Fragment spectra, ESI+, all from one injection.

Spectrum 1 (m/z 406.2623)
81.0700;200 C6H9+
83.0871;105
95.0841;236 C7H11+
109.0984;89
123.1148;280 C9H15+
124.1202;60
135.1144;112 C10H15+
137.0972;63
137.1317;100 C10H17+
151.1436;81
163.1646;74
164.1495;61
173.0162;63
173.1286;118
177.1588;58
179.1261;76 C8H19O4+
198.0480;76
215.1829;74
238.2509;999 C16H32N+
256.1621;79
256.2605;302 C16H34NO+
260.1444;60 C12H22NO5+
261.2223;139 C15H33OS+
279.2317;71 C18H31O2+
295.7201;60
307.2620;663 C20H35O2+ loss of H5NO3S
308.2632;129
327.2110;66 C18H31O5+ loss of C2H9NS
351.3923;79
355.2557;58
357.2751;89
361.2042;165 C18H33O5S+ loss of C2H7N
370.2828;70
392.2469;91
404.1965;63
406.2672;81
What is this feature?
Ion formula probably C20H40NO5S+. A better scan would help confirm this. Confidence 0.79. tR 412 s.

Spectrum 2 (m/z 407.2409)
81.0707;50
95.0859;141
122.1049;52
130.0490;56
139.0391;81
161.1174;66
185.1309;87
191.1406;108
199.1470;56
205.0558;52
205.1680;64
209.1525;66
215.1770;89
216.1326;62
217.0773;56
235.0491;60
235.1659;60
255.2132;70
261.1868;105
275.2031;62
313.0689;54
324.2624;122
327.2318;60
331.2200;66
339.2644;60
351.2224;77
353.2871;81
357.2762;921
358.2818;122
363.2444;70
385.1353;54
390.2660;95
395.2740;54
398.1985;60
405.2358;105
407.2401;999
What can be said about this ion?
Fragments with one fitting formula: 95.0859 C7H11+. tR 402 s.

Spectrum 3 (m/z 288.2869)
81.0718;31
82.0728;26
109.0999;36 C8H13+
119.0785;39
133.0603;37
143.0815;50
156.0999;51
163.0418;34
170.0959;34
174.1347;34
188.9897;33
189.0552;33
201.1346;42
223.0546;30
223.0977;45
225.8730;33
226.2521;31 C15H32N+ loss of C2H6O2
229.1160;51
240.2665;224 C16H34N+ loss of CH4O2
252.2613;84
253.1270;28
253.2526;34 C17H33O+ loss of H2O + NH3
255.1381;39
255.9300;30
269.1443;50
270.2755;460 C17H36NO+ loss of H2O
271.1468;26
271.1685;44
271.2785;81
275.1639;39
276.1458;48
280.1437;25
282.1253;26
285.3238;34
288.2876;999 C17H38NO2+ (precursor)
What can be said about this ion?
Ion formula probably C17H38NO2+. Confidence 0.83. tR 395 s.

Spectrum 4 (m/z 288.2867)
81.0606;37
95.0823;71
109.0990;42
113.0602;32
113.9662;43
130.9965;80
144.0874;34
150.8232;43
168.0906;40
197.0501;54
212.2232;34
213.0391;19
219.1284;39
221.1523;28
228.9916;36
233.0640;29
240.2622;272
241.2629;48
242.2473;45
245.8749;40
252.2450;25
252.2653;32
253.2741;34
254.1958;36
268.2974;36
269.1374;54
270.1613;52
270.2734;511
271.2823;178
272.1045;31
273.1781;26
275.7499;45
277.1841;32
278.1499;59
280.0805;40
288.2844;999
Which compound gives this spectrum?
Composition C17H38NO2+; not identified further. A better scan would help confirm this. tR 394 s.

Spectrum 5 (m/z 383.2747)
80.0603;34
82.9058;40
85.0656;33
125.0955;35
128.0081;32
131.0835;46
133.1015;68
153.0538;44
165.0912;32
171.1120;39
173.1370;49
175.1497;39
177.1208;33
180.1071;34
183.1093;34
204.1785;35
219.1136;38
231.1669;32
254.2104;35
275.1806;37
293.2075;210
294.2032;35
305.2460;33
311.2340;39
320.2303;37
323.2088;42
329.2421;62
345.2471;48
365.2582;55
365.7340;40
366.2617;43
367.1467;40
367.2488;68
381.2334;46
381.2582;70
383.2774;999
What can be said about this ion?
Ion formula probably C22H39O5+. A better scan would help confirm this. tR 394 s.

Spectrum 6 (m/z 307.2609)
81.0686;173 C6H9+
83.0856;56 C6H11+
93.0712;53
95.0842;336 C7H11+
97.1022;45
108.0886;40
109.1007;279 C8H13+
121.1001;88 C9H13+
123.1162;281 C9H15+
129.0944;47
131.0825;74
135.1140;60 C10H15+
137.1337;156
145.1010;59 C11H13+
148.1229;48
152.1544;36
159.1219;41
160.0744;38
161.0314;53
161.1298;78 C12H17+
163.1096;47 C11H15O+
165.1233;51
165.1615;76 C12H21+
166.1275;45
173.1304;45
177.1659;57
179.1377;90
179.1801;43
237.1804;91 C15H25O2+ loss of C5H10
243.2060;84 C18H27+ loss of C2H8O2
252.1953;46
261.2162;250 C18H29O+ loss of C2H6O
262.2205;88
271.1570;44
305.2448;104
307.2628;999 C20H35O2+ (precursor)
Best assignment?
Likely the lipid FA 18:3 ethyl ester (C20H34O2, [M+H]+). Confidence 0.77. tR 411 s.

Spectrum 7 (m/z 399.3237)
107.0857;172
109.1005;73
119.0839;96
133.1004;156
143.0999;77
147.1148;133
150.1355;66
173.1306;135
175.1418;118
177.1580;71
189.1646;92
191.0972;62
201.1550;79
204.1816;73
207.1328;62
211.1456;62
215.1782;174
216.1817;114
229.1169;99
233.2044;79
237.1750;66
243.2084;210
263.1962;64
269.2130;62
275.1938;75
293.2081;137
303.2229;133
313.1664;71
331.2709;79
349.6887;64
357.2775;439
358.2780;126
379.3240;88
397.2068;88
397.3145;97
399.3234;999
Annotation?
Composition C27H43O2+; not identified further. tR 410 s.

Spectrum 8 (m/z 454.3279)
75.0443;15 C3H7O2+
86.0967;35 C5H12N+
104.1053;351 C5H14NO+
123.1135;12
124.9989;68 C2H6O4P+
166.0544;16
184.0708;221 C5H15NO4P+
188.1088;12
191.1000;11
311.2551;26 C19H35O3+
361.1977;12
373.2608;13
393.1725;16
416.2989;17
419.2751;13
434.2703;12
452.2784;38
454.3275;999 C22H49NO6P+ (precursor)
Identity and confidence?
Likely the lipid LPC O-14:0 (C22H48NO6P, [M+H]+). Confidence 0.75. tR 412 s.

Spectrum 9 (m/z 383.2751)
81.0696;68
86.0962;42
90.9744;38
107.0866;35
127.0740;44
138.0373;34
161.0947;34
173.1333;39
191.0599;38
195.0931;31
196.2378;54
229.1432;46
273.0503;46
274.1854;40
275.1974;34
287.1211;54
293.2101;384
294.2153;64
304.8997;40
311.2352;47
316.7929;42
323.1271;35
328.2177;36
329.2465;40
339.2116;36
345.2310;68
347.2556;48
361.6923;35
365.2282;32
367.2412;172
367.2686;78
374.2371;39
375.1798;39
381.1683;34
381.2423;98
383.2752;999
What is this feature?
Fragments with one fitting formula: 86.0962 C5H12N+, 81.0696 C6H9+. tR 395 s.

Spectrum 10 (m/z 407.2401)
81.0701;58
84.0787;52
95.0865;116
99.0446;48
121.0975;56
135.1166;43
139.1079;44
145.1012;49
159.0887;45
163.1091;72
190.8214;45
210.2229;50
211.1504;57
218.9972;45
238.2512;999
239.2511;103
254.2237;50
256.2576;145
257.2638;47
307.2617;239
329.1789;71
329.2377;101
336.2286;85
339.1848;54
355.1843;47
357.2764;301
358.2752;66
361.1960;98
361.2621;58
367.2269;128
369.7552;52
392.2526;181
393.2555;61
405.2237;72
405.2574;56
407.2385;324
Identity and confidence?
Fragments with one fitting formula: 84.0787 C5H10N+, 81.0701 C6H9+. tR 411 s.

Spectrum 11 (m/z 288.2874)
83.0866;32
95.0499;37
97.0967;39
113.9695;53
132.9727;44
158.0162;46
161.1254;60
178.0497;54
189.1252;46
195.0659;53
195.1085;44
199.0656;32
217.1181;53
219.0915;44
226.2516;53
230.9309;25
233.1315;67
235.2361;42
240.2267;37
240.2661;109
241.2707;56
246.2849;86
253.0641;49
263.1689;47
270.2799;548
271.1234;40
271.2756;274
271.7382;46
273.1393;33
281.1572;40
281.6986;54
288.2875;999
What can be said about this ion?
Composition C17H38NO2+; not identified further. tR 393 s.

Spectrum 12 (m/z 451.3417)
76.0207;48
81.0724;45
119.0827;71
121.0975;56
133.1001;52 C10H13+
140.0666;41
149.1307;110 C11H17+
151.1075;40
161.1278;68
162.1345;43
175.1446;66
189.1605;70 C14H21+
201.1581;70
203.1784;41 C15H23+
215.1764;77 C16H23+
229.1870;43
243.2102;79 C18H27+
263.2316;98
265.1772;50 C16H25O3+
304.3622;42
309.2375;41 C19H33O3+
310.2869;52
357.2863;51
381.2200;56
397.3055;104 C27H41O2+ loss of 3 H2O
403.2687;60
415.1819;42
415.3166;999 C27H43O3+ loss of 2 H2O
416.3192;225
417.2744;54
431.3004;89
433.3253;97 C27H45O4+ loss of H2O
448.3038;68
449.2556;102
449.2992;175
449.7702;47
Identity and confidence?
Ion formula probably C27H47O5+. Confidence 0.83. tR 400 s.

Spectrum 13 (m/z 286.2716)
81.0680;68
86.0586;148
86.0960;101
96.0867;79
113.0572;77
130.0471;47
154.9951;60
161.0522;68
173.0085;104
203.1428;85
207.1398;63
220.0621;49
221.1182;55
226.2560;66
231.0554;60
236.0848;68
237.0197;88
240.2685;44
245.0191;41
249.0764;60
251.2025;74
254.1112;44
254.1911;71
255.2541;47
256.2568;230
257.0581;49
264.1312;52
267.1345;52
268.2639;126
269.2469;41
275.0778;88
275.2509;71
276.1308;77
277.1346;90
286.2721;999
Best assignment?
Ion formula probably C17H36NO2+. tR 411 s.

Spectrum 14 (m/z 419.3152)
119.0852;52 C9H11+
121.1010;74 C9H13+
129.0880;120
131.0835;49 C10H11+
133.0953;79
135.1147;101 C10H15+
147.1138;88 C11H15+
149.1298;50 C11H17+
157.0968;72
159.1155;241 C12H15+
161.1279;224
163.1051;57
163.1456;49 C12H19+
173.0958;53 C12H13O+
173.1300;133 C13H17+
175.1067;56
178.1728;47
191.1412;64 C13H19O+
199.1416;63
209.1516;49 C13H21O2+
223.1553;46
229.1608;59
240.1852;54
337.2512;212 C24H33O+ loss of C2H10O3
355.2604;243 C24H35O2+ loss of C2H8O2
356.2695;44
359.1850;53
381.9534;46
383.2430;71
383.2924;999 C26H39O2+ loss of 2 H2O
384.2944;164
385.3021;68
401.3034;822 C26H41O3+ loss of H2O
402.3025;218
417.2740;59
417.3109;50
What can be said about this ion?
Likely formula C26H42O4 ([M+H]+, ion C26H43O4+). Likely class: Steroids and steroid derivatives. Confidence 0.87. tR 392 s.

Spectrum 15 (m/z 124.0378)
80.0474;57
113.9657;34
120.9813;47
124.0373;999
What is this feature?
[M+H]+ of C6H5NO2; best candidate, uncertain: nicotinic acid, O=C(O)c1cccnc1. tR 391 s.

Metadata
Source: Mus musculus
Instrument: maXis
Preparation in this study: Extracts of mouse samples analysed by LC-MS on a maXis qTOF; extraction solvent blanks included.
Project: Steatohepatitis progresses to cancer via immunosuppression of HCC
Keywords: HCC, NAFLD, NASH
